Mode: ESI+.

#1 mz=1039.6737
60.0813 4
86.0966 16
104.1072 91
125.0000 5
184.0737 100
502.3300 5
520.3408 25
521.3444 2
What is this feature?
Tentative composition C52H101N2O14P2+. Class: Glycerophospholipids. Retention 361 s.
Peaks: 60.0813: C3H10N+; 86.0966: C5H12N+; 104.1072: C5H14NO+; 125.0000: C2H6O4P+; 184.0737: C5H15NO4P+; 502.3300: C26H49NO6P+

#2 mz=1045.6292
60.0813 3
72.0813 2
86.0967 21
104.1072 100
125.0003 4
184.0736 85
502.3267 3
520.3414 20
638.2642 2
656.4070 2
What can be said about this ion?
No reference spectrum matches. No confident formula. By mass alone: 104.1072 C5H14NO+, 86.0967 C5H12N+. Retention 360 s.

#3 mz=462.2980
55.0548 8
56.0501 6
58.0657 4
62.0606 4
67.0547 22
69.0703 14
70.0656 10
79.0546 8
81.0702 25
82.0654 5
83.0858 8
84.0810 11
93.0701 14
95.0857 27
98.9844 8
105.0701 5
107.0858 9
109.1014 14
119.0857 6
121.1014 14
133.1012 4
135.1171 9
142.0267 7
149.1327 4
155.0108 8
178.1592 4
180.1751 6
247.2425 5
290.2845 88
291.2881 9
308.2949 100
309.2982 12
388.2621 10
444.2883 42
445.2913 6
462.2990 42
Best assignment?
Probably LPE O-18:3, C23H44NO6P, as [M+H]+. Retention 368 s.
Peaks: 55.0548: C4H7+; 56.0501: C3H6N+; 58.0657: C3H8N+; 62.0606: C2H8NO+; 67.0547: C5H7+; 69.0703: C5H9+; 70.0656: C4H8N+; 79.0546: C6H7+; 81.0702: C6H9+; 82.0654: C5H8N+; 83.0858: C6H11+; 84.0810: C5H10N+; 93.0701: C7H9+; 95.0857: C7H11+; 98.9844: H4O4P+; 105.0701: C8H9+; 107.0858: C8H11+; 109.1014: C8H13+; 119.0857: C9H11+; 121.1014: C9H13+; 135.1171: C10H15+; 142.0267: C2H9NO4P+; 149.1327: C11H17+; 155.0108: C3H8O5P+; 178.1592: C12H20N+; 180.1751: C12H22N+; 247.2425: C18H31+; 290.2845: C20H36N+ (C3H9O6P lost); 308.2949: C20H38NO+ (C3H7O5P lost); 388.2621: C20H39NO4P+ (C3H6O2 lost); 444.2883: C23H43NO5P+ (H2O lost); 462.2990: C23H45NO6P+ (precursor)

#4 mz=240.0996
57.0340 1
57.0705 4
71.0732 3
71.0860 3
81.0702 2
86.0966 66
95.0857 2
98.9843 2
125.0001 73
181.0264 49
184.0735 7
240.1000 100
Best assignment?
[M]+ of C8H19NO5P; a weak lead is C[N+](C)(C)CCOP(=O)(O)OCCC=O or something close to it. Class: Organic phosphoric acids and derivatives. Retention 366 s.
Peaks: 57.0705: C4H9+ (C4H10NO5P lost); 86.0966: C5H12N+ (C3H7O5P lost); 125.0001: C2H6O4P+ (C6H13NO lost); 181.0264: C5H10O5P+ (C3H9N lost); 184.0735: C5H15NO4P+ (C3H4O lost); 240.1000: C8H19NO5P+ (precursor)
Structure candidates, most likely first: Glycero-3-phosphocholine, C[N+](C)(C)CCOP(=O)([O-])OCC(O)CO as [M+H-H2O]+ (0.30); C[N+](C)(C)CCOP(=O)(O)OCCC=O as [M]+ (0.21); C[N+](C)(C)CCOP(=O)([O-])OCC1CO1 as [M+H]+ (0.06); 2-oxopropyl 2-(trimethylazaniumyl)ethyl phosphate, CC(=O)COP(=O)([O-])OCC[N+](C)(C)C as [M]+ (0.06); not listed (0.37)

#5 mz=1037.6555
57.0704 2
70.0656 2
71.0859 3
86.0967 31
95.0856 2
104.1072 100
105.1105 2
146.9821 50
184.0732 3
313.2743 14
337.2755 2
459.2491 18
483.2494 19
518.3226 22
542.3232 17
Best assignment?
Tentatively the lipid LPC 17:1 or its isomer PC O-17:1 (C25H50NO7P, [2M+Na]+). This ion alone may not settle the call. Retention 366 s.
Peaks: 86.0967: C5H12N+; 104.1072: C5H14NO+; 146.9821: C2H5NaO4P+

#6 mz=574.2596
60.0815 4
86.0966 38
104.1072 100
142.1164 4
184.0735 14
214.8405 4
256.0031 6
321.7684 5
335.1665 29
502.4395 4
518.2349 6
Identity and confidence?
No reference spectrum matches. Ranked ion formulas (unconfirmed): C37H36NO5+ (score 0.60, explains 73%). Under C37H36NO5+: main product ions: 518.2349 C34H32NO4+, 104.1072 C5H14NO+, 86.0966 C5H12N+. Retention 363 s.

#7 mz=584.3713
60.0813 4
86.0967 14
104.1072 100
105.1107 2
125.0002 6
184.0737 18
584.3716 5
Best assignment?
Tentative composition C31H55NO7P+. Class: Glycerophospholipids. Retention 358 s.
Peaks: 60.0813: C3H10N+; 86.0967: C5H12N+; 104.1072: C5H14NO+; 125.0002: C2H6O4P+; 184.0737: C5H15NO4P+; 584.3716: C31H55NO7P+ (precursor)

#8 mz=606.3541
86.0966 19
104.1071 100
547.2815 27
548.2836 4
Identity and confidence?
Tentatively the lipid LPC 23:5 (C31H54NO7P, [M+Na]+). Retention 359 s.
Peaks: 86.0966: C5H12N+; 104.1071: C5H14NO+; 547.2815: C28H45NaO7P+ (C3H9N lost)

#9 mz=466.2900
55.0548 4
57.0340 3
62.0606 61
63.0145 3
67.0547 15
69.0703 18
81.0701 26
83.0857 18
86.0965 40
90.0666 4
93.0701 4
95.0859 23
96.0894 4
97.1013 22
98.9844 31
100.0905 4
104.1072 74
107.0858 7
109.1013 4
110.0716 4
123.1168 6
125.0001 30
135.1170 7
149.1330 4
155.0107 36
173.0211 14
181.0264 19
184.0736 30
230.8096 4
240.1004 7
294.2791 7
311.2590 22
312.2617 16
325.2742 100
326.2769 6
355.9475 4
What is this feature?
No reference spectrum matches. No confident formula. By mass alone: 135.1170 C10H15+, 123.1168 C9H15+, 107.0858 C8H11+, 104.1072 C5H14NO+, 97.1013 C7H13+, 95.0859 C7H11+, 86.0965 C5H12N+, 83.0857 C6H11+, 81.0701 C6H9+, 69.0703 C5H9+, 67.0547 C5H7+, 62.0606 C2H8NO+. Retention 364 s.

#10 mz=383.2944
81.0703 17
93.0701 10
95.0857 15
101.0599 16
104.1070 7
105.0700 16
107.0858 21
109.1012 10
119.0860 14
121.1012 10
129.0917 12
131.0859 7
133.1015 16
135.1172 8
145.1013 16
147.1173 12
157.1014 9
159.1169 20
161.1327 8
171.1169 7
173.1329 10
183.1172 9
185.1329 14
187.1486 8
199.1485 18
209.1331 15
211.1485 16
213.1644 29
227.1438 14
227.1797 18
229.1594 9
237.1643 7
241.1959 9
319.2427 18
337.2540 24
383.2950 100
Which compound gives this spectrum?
Likely formula C26H42O4 ([M+H-2H2O]+, ion C26H39O2+). Class: Steroids and steroid derivatives. Retention 360 s.
Peaks: 81.0703: C6H9+; 93.0701: C7H9+; 95.0857: C7H11+; 101.0599: C5H9O2+; 105.0700: C8H9+; 107.0858: C8H11+; 109.1012: C8H13+; 119.0860: C9H11+; 121.1012: C9H13+; 131.0859: C10H11+; 133.1015: C10H13+; 135.1172: C10H15+; 145.1013: C11H13+; 147.1173: C11H15+; 157.1014: C12H13+; 159.1169: C12H15+; 161.1327: C12H17+; 171.1169: C13H15+; 173.1329: C13H17+; 183.1172: C14H15+; 185.1329: C14H17+ (C12H22O2 lost); 187.1486: C14H19+ (C12H20O2 lost); 199.1485: C15H19+ (C11H20O2 lost); 209.1331: C16H17+ (C10H22O2 lost); 211.1485: C16H19+ (C10H20O2 lost); 213.1644: C16H21+ (C10H18O2 lost); 227.1438: C16H19O+ (C10H20O lost); 227.1797: C17H23+ (C9H16O2 lost); 229.1594: C16H21O+ (C10H18O lost); 237.1643: C18H21+ (C8H18O2 lost); 241.1959: C18H25+ (C8H14O2 lost); 319.2427: C24H31+ (C2H8O2 lost); 337.2540: C24H33O+ (C2H6O lost); 383.2950: C26H39O2+ (precursor)
Structure candidates for C26H42O4 [M+H-2H2O]+, most likely first: CCOC(=O)CCC(C)C1CCC2C3C(O)CC4=CC(O)CCC4(C)C3CCC12C (in silico) (0.15); not listed (0.85)

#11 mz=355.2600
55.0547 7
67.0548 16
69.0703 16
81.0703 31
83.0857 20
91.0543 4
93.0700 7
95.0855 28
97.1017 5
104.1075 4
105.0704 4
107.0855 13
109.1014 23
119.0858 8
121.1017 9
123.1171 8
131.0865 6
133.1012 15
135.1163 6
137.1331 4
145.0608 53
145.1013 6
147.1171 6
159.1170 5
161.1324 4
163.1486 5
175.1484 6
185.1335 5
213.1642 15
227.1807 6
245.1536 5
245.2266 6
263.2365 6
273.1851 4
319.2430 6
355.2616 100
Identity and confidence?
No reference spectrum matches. Ranked ion formulas (unconfirmed): C19H35N2O4+ (score 0.46, explains 97%). By mass alone: 163.1486 C12H19+, 161.1324 C12H17+, 159.1170 C12H15+, 147.1171 C11H15+, 145.1013 C11H13+, 145.0608 C5H9N2O3+, 137.1331 C10H17+, 135.1163 C10H15+, 133.1012 C10H13+, 123.1171 C9H15+, 121.1017 C9H13+, 119.0858 C9H11+, 109.1014 C8H13+, 107.0855 C8H11+, 105.0704 C8H9+, 104.1075 C5H14NO+, 97.1017 C7H13+, 95.0855 C7H11+, 93.0700 C7H9+, 91.0543 C7H7+, 83.0857 C6H11+, 81.0703 C6H9+, 69.0703 C5H9+, 67.0548 C5H7+, 55.0547 C4H7+. Retention 359 s.

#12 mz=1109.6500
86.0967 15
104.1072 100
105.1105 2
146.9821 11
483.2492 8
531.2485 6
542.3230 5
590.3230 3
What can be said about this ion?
Tentative composition C56H100N2NaO14P2+. Retention 362 s.
Peaks: 86.0967: C5H12N+; 104.1072: C5H14NO+; 146.9821: C2H5NaO4P+

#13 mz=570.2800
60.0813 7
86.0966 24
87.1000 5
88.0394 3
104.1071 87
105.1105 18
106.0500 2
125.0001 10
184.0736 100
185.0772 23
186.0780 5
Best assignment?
Tentatively the lipid LPS 22:6 (C28H44NO9P, [M+H]+). Retention 363 s.
Peaks: 60.0813: C3H10N+; 86.0966: C5H12N+; 104.1071: C5H14NO+; 125.0001: C2H6O4P+; 184.0736: C5H15NO4P+

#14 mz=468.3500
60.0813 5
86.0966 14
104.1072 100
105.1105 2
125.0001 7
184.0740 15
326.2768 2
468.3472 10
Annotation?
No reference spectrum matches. No confident formula. By mass alone: 104.1072 C5H14NO+, 86.0966 C5H12N+. Retention 365 s.

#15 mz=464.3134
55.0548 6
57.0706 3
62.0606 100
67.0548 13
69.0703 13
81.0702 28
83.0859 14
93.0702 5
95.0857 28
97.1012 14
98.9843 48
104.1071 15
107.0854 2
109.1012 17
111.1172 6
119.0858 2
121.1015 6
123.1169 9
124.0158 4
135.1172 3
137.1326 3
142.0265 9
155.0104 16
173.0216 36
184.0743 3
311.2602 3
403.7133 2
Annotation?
Tentatively the lipid LPE O-18:2 (C23H46NO6P, [M+H]+). Retention 366 s.
Peaks: 55.0548: C4H7+; 62.0606: C2H8NO+; 67.0548: C5H7+; 69.0703: C5H9+; 81.0702: C6H9+; 83.0859: C6H11+; 93.0702: C7H9+; 95.0857: C7H11+; 97.1012: C7H13+; 98.9843: H4O4P+; 104.1071: C5H14NO+; 109.1012: C8H13+; 111.1172: C8H15+; 121.1015: C9H13+; 123.1169: C9H15+; 142.0265: C2H9NO4P+; 155.0104: C3H8O5P+; 173.0216: C3H10O6P+

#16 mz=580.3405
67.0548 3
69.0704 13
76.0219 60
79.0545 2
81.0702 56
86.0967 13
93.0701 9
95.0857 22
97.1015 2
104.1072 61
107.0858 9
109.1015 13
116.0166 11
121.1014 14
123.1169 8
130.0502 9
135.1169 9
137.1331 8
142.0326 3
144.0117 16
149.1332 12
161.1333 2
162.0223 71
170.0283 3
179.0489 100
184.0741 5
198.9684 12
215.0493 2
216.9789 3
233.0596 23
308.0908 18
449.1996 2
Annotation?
[M+H]+ of C30H49N3O6S; a weak lead is CC(C)=CCCC(C)=CCCC(C)=CCCC(C)=CCSCC(NC(=O)CCC(N)C(=O)O)C(=O)NCC(=O)O or something close to it. Retention 366 s.
Peaks: 69.0704: C5H9+; 76.0219: C2H6NS+; 81.0702: C6H9+; 86.0967: C5H12N+; 93.0701: C7H9+; 95.0857: C7H11+; 104.1072: C5H14NO+; 107.0858: C8H11+; 109.1015: C8H13+; 116.0166: C4H6NOS+; 121.1014: C9H13+; 123.1169: C9H15+; 130.0502: C5H8NO3+; 135.1169: C10H15+; 137.1331: C10H17+; 144.0117: C5H6NO2S+; 149.1332: C11H17+; 162.0223: C5H8NO3S+; 308.0908: C10H18N3O6S+
Structure candidates for C30H49N3O6S [M+H]+, most likely first: CC(C)=CCCC(C)=CCCC(C)=CCCC(C)=CCSCC(NC(=O)CCC(N)C(=O)O)C(=O)NCC(=O)O (0.53); CC(C)=CCCC(C)=CCCC(C)=CCCC(C)=CCNC(CCC(=O)NC(CS)C(=O)NCC(=O)O)C(=O)O (0.08); not listed (0.39)

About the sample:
Sample origin: Mus musculus
MS platform: Q Exactive
Method: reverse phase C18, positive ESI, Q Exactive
Material: jejunum
Extract: methanol-water (1:1)
Study: ABX 3D Mouse Plates 1-16
Keywords: 3DMouse
